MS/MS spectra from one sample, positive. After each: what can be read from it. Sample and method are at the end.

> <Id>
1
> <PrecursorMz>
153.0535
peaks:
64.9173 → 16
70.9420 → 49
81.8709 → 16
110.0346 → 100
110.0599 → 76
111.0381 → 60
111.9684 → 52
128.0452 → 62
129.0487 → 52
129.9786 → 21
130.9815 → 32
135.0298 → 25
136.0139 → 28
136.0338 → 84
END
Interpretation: By mass alone: 110.0346 C4H4N3O+. It comes off at 27 s.

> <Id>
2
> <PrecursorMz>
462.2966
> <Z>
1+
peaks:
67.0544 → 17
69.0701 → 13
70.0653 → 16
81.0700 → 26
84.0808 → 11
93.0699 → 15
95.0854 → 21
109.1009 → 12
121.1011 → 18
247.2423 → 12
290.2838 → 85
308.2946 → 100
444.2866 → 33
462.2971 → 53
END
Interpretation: Probably LPE O-18:3, C23H44NO6P, as [M+H]+. It comes off at 309 s.
Peak assignments: 67.0544 = C5H7+; 69.0701 = C5H9+; 70.0653 = C4H8N+; 81.0700 = C6H9+; 84.0808 = C5H10N+; 93.0699 = C7H9+; 95.0854 = C7H11+; 109.1009 = C8H13+; 121.1011 = C9H13+; 247.2423 = C18H31+; 290.2838 = C20H36N+; 308.2946 = C20H38NO+; 444.2866 = C23H43NO5P+; 462.2971 = C23H45NO6P+ (precursor)

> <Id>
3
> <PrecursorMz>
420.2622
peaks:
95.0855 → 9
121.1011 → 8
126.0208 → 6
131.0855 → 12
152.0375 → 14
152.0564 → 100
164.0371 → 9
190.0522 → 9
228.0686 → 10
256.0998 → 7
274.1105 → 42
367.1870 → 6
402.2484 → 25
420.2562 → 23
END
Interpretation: Tentative composition C24H35N3NaO2+. This ion alone may not settle the call. It comes off at 267 s.
Peak assignments: 95.0855 = C7H11+; 121.1011 = C9H13+; 131.0855 = C10H11+

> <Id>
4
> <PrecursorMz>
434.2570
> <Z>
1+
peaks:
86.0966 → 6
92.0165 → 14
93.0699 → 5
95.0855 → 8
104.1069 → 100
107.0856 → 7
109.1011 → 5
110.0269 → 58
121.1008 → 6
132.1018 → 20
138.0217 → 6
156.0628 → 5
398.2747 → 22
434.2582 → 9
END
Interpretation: Tentative composition C21H40NO6S+. It comes off at 309 s.
Peak assignments: 86.0966 = C5H12N+; 92.0165 = C2H6NOS+; 93.0699 = C7H9+; 95.0855 = C7H11+; 104.1069 = C5H14NO+; 107.0856 = C8H11+; 109.1011 = C8H13+; 110.0269 = C2H8NO2S+; 121.1008 = C9H13+; 132.1018 = C6H14NO2+; 138.0217 = C3H8NO3S+; 434.2582 = C21H40NO6S+ (precursor)

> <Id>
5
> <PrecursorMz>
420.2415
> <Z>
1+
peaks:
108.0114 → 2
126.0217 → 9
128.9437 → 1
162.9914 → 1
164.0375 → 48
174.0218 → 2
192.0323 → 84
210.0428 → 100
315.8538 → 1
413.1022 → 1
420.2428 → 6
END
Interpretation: Candidate ion formulas, none certain: C20H38NO6S+ 0.60. Top candidate: [M+H]+ of C20H37NO6S. If C20H38NO6S+: assigned ions: 210.0428 C6H12NO5S+, 192.0323 C6H10NO4S+, 164.0375 C5H10NO3S+, 126.0217 C2H8NO3S+. It comes off at 310 s.

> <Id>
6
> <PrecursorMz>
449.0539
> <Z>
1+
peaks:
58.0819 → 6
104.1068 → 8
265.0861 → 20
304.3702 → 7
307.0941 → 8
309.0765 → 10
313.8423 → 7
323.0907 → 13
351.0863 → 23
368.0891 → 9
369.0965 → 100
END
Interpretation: Mass differences fit SO3 to 369.0965. By mass alone: 104.1068 C5H14NO+. It comes off at 223 s.

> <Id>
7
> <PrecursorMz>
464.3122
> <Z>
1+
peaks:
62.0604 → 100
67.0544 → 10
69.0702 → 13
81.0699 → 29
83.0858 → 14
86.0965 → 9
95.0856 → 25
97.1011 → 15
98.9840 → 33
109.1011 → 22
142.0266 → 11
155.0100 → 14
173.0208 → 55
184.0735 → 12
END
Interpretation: C23H47NO6P+; most likely C23H46NO6P as [M+H]+. No structure assigned. Likely class: Glycerophospholipids. It comes off at 306 s.
Peak assignments: 62.0604 = C2H8NO+; 67.0544 = C5H7+; 69.0702 = C5H9+; 81.0699 = C6H9+; 83.0858 = C6H11+; 86.0965 = C5H12N+; 95.0856 = C7H11+; 97.1011 = C7H13+; 98.9840 = H4O4P+; 109.1011 = C8H13+; 142.0266 = C2H9NO4P+; 155.0100 = C3H8O5P+; 173.0208 = C3H10O6P+; 184.0735 = C5H15NO4P+

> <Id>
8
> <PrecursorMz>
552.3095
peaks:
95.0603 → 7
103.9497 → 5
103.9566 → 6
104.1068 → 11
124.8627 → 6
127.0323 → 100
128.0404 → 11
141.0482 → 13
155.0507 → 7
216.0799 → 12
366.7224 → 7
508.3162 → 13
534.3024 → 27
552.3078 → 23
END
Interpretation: Candidate ion formulas, none certain: C28H46N3O6S+ 0.59. Top candidate: [M+H]+ of C28H45N3O6S. If C28H46N3O6S+: fragments: 141.0482 C6H9N2S+, 127.0323 C5H7N2S+, 104.1068 C5H14NO+, 95.0603 C5H7N2+. It comes off at 236 s.

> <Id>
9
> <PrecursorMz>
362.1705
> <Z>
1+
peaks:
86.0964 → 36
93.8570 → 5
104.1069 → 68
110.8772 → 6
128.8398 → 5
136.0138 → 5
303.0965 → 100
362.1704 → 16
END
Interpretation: Mass differences fit C3H9N to 303.0965. Candidate ion formulas, none certain: C18H24N3O5+ 0.82. Top candidate: [M+H]+ of C18H23N3O5. If C18H24N3O5+: assigned ions: 303.0965 C15H15N2O5+, 104.1069 C5H14NO+, 86.0964 C5H12N+. It comes off at 180 s.

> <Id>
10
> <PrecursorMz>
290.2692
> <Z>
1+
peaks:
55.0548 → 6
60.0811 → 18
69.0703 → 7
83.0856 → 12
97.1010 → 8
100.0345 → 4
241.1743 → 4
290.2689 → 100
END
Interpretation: C16H36NO3+; most likely C16H36NO3 as [M]+. No structure assigned. It comes off at 212 s.
Chance of each structure for C16H36NO3 [M]+: C[N+](C)(C)CCCCCCCCCCOCC(O)CO (in silico), p=0.15; C[N+](C)(C)CC(O)COCCCCCCCCCCO (in silico), p=0.08; not listed, p=0.77
Peak assignments: 55.0548 = C4H7+; 60.0811 = C3H10N+; 69.0703 = C5H9+; 83.0856 = C6H11+; 97.1010 = C7H13+; 290.2689 = C16H36NO3+ (precursor)

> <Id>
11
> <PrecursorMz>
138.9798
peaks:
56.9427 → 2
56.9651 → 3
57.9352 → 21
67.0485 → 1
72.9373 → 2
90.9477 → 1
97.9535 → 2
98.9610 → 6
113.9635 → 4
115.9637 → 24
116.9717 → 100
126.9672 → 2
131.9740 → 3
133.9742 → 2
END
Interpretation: Reads as inorganic or metal-containing ion. It comes off at 14 s.

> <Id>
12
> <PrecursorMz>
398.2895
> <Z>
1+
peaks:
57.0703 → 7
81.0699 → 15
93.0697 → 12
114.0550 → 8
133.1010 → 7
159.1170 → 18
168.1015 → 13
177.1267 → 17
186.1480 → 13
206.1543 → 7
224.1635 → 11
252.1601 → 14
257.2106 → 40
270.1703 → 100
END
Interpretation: Tentative composition C22H40NO5+. Likely class: Carboxylic acids and derivatives. It comes off at 294 s.
Peak assignments: 57.0703 = C4H9+; 81.0699 = C6H9+; 93.0697 = C7H9+; 114.0550 = C5H8NO2+; 133.1010 = C10H13+; 159.1170 = C12H15+; 168.1015 = C9H14NO2+; 177.1267 = C12H17O+; 186.1480 = C10H20NO2+; 206.1543 = C13H20NO+; 224.1635 = C13H22NO2+; 252.1601 = C14H22NO3+; 257.2106 = C15H29O3+; 270.1703 = C14H24NO4+

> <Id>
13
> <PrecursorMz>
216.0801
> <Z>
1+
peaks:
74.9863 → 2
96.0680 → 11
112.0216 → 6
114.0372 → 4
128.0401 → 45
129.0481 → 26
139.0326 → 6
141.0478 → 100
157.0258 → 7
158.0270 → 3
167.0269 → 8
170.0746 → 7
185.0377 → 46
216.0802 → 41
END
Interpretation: Tentatively Ovothiol B, CNC(Cc1c(S)ncn1C)C(=O)O (C8H13N3O2S, [M+H]+). Likely class: Carboxylic acids and derivatives. It comes off at 276 s.
Chance of each structure for C8H13N3O2S [M+H]+: Ovothiol B, CNC(Cc1c(S)ncn1C)C(=O)O, p=0.56; not listed, p=0.44
Peak assignments: 112.0216 = C5H6NS+; 129.0481 = C5H9N2S+; 139.0326 = C6H7N2S+; 141.0478 = C6H9N2S+; 167.0269 = C7H7N2OS+; 170.0746 = C7H12N3S+; 185.0377 = C7H9N2O2S+; 216.0802 = C8H14N3O2S+ (precursor)

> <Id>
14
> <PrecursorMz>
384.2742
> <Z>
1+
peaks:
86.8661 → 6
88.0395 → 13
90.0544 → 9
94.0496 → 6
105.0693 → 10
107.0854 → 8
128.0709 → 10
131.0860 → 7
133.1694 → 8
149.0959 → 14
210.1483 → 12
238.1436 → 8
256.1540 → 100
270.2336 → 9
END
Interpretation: Tentative composition C21H38NO5+. Likely class: Carboxylic acids and derivatives. It comes off at 271 s.
Peak assignments: 88.0395 = C3H6NO2+; 90.0544 = C3H8NO2+; 94.0496 = C2H8NO3+; 105.0693 = C8H9+; 107.0854 = C8H11+; 128.0709 = C6H10NO2+; 131.0860 = C10H11+; 149.0959 = C10H13O+; 210.1483 = C12H20NO2+; 238.1436 = C13H20NO3+; 256.1540 = C13H22NO4+

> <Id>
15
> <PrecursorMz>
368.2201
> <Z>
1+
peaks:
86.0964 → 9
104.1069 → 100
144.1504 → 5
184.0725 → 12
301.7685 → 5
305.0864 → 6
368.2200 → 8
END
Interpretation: By mass alone: 104.1069 C5H14NO+, 86.0964 C5H12N+. It comes off at 213 s.

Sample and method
Source given for the study: environmental samples
Mass spectrometer: Q Exactive
Preparation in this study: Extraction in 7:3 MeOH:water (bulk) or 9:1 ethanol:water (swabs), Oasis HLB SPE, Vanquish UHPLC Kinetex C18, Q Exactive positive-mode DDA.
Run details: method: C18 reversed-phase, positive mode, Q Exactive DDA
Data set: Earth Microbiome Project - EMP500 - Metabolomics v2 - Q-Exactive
